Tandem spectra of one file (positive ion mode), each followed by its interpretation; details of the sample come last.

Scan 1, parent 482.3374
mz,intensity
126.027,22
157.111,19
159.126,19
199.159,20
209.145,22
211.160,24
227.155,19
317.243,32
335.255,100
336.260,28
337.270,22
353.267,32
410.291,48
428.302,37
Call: Precursor loses 3 H2O to 428.302. Formula: undetermined. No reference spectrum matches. Retention time: 4.1 min.

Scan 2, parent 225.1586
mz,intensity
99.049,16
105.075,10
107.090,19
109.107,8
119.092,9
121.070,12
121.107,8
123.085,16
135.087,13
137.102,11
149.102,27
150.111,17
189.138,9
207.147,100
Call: Precursor loses H2O to 207.147. Formula candidates: C12H21N2O2+ (21% of fragment height). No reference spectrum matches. Retention time: 3.6 min.

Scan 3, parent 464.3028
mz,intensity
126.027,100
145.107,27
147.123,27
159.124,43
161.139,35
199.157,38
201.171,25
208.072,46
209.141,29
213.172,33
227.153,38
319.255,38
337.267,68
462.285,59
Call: Tentative composition C26H42NO6+. This scan alone may not settle the call. Retention time: 4.4 min.

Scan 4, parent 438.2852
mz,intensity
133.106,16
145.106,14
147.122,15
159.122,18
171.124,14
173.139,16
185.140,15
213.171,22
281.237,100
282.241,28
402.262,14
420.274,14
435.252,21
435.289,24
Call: Precursor loses H2O to 420.274, 2 H2O to 402.262. Formula: undetermined. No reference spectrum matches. Retention time: 4.7 min.

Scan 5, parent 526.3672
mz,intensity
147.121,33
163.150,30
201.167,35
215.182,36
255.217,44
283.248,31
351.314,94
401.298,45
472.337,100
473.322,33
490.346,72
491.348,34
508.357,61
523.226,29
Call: Precursor loses H2O to 508.357, 2 H2O to 490.346, 3 H2O to 472.337. Fragments with one fitting formula: 163.150 C12H19+. Formula: undetermined. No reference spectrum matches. Retention time: 5.1 min.

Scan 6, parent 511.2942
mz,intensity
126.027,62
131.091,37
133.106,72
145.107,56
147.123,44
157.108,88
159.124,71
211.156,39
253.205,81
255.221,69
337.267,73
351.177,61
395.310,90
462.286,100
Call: Formula: undetermined. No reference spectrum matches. Retention time: 4.5 min.

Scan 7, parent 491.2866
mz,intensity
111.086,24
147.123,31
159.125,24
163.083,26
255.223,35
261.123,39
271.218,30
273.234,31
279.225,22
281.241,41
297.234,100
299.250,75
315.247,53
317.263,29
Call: Fragments with one fitting formula: 147.123 C5H15N4O+. Formula: undetermined. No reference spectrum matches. Retention time: 4.6 min.

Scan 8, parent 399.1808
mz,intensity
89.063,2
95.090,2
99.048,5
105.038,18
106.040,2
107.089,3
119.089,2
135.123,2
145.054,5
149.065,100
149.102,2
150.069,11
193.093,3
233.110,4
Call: Tentative composition C23H27O6+. This scan alone may not settle the call. Some main peaks are unassigned, so the spectrum may be mixed. Retention time: 4.5 min.

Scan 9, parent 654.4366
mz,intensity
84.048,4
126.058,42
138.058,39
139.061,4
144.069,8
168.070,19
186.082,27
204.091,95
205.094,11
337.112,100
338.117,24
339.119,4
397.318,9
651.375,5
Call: Formula candidates: C32H65NO10P+ (94% of fragment height). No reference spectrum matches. Retention time: 5.1 min.

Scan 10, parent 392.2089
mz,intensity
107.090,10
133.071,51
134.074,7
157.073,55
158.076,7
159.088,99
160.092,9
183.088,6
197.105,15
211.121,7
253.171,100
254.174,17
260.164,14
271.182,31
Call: Precursor loses C5H8O4 to 260.164. Formula: undetermined. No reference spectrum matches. Retention time: 3.4 min.

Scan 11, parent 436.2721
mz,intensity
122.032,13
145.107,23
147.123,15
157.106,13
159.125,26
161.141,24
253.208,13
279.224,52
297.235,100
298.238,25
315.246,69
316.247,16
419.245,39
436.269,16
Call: Precursor loses NH3 to 419.245. Fragments with one fitting formula: 161.141 C6H17N4O+. Formula: undetermined. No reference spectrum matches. Retention time: 4.6 min.

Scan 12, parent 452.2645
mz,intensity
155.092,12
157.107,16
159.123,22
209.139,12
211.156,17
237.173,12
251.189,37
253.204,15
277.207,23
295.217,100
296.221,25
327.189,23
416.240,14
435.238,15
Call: Precursor loses NH3 to 435.238, 2 H2O to 416.240. Formula: undetermined. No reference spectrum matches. Retention time: 4.5 min.

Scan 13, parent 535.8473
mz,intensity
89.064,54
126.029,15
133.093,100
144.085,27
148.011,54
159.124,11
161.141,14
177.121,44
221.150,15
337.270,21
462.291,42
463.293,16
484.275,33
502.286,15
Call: Fragments with one fitting formula: 161.141 C6H17N4O+. Formula: undetermined. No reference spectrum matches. Retention time: 4.0 min.

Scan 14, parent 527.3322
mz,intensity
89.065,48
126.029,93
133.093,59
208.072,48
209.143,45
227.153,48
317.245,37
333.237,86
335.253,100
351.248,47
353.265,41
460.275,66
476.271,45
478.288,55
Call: Formula: undetermined. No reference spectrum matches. Retention time: 4.0 min.

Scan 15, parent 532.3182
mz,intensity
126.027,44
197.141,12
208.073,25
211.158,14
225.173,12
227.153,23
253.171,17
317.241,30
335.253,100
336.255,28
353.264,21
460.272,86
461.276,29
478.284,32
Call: Precursor loses 3 H2O to 478.284. Formula: undetermined. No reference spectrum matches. Retention time: 3.6 min.

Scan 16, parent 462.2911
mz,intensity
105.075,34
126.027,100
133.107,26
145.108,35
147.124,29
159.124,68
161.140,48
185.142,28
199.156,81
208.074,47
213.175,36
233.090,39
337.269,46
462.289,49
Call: Fragments with one fitting formula: 161.140 C6H17N4O+, 147.124 C5H15N4O+. Formula: undetermined. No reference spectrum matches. Retention time: 4.0 min.

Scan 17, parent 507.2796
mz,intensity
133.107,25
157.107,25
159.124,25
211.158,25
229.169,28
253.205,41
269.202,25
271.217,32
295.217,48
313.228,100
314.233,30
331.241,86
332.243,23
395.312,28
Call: Formula: undetermined. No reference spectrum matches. Retention time: 4.4 min.

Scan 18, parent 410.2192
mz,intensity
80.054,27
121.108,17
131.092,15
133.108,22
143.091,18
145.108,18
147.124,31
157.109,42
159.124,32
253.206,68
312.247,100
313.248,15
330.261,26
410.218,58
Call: Precursor loses SO3 to 330.261. Fragments with one fitting formula: 147.124 C5H15N4O+. Formula: undetermined. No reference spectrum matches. Retention time: 3.5 min.

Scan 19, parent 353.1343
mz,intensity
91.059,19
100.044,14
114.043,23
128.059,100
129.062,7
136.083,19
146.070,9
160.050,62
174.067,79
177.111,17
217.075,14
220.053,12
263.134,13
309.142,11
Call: Precursor loses CO2 to 309.142. Tentative composition C19H22NaO5+. This ion alone may not settle the call. Retention time: 3.4 min.

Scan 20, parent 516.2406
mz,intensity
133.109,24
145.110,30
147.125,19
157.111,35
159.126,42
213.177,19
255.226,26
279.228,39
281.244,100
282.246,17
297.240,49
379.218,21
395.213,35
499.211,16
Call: Precursor loses NH3 to 499.211. Fragments with one fitting formula: 147.125 C5H15N4O+. Formula: undetermined. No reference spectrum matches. Retention time: 3.7 min.

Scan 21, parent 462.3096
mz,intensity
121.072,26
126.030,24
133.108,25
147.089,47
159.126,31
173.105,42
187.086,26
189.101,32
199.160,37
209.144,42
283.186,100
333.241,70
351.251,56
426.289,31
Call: Precursor loses 2 H2O to 426.289. Formula: undetermined. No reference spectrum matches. Retention time: 4.1 min.

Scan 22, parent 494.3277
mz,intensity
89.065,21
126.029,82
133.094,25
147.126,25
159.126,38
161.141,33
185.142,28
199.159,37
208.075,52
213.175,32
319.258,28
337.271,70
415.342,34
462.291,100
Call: Fragments with one fitting formula: 161.141 C6H17N4O+, 147.126 C5H15N4O+. Formula: undetermined. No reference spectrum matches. Retention time: 4.0 min.

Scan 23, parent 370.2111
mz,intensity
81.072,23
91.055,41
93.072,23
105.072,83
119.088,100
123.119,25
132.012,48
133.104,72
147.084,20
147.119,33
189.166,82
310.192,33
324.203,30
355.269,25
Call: Precursor loses CH2O2 to 324.203, C2H4O2 to 310.192. Fragments with one fitting formula: 93.072 C7H9+, 81.072 C6H9+. Formula: undetermined. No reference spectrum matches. Retention time: 5.2 min.

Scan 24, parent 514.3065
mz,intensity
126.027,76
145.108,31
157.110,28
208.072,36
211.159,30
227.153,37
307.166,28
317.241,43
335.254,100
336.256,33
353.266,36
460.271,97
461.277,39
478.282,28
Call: Precursor loses 2 H2O to 478.282, 3 H2O to 460.271. Formula: undetermined. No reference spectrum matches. Retention time: 3.6 min.

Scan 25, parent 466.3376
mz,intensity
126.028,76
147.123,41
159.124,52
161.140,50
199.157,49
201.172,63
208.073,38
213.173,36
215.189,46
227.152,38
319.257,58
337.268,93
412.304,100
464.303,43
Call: Precursor loses 3 H2O to 412.304. Fragments with one fitting formula: 161.140 C6H17N4O+. Formula: undetermined. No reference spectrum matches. Retention time: 4.3 min.

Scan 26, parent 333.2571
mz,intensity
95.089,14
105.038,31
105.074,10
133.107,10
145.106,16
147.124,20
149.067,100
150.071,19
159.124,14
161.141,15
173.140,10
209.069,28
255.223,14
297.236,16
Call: Precursor loses 2 H2O to 297.236. Fragments with one fitting formula: 147.124 C5H15N4O+. Formula: undetermined. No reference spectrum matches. Retention time: 4.6 min.

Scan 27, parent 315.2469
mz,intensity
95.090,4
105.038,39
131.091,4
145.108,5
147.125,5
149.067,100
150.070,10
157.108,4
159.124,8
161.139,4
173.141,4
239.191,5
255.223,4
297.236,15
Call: Precursor loses H2O to 297.236. Fragments with one fitting formula: 147.125 C5H15N4O+. Formula: undetermined. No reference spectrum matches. Retention time: 4.2 min.

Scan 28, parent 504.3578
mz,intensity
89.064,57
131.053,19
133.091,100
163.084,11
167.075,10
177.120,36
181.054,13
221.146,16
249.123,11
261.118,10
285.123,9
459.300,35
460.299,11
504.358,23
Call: Precursor loses C2H7N to 459.300. Tentative composition C32H46N3O2+. This ion alone may not settle the call. Some main peaks are unassigned, so the spectrum may be mixed. Retention time: 3.1 min.

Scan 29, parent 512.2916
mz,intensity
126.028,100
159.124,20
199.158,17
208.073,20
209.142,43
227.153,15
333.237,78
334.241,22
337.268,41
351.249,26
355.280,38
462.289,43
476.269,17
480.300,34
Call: Precursor loses 2 H2O to 476.269. Formula: undetermined. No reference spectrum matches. Retention time: 4.2 min.

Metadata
Organism or sample type: Homo sapiens
Acquired on: maXis
Preparation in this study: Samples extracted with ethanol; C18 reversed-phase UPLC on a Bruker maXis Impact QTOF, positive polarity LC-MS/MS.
Method: C18 RP-UPLC maXis Impact positive mode
Clinical group: healthy late preterm infant
Material: feces
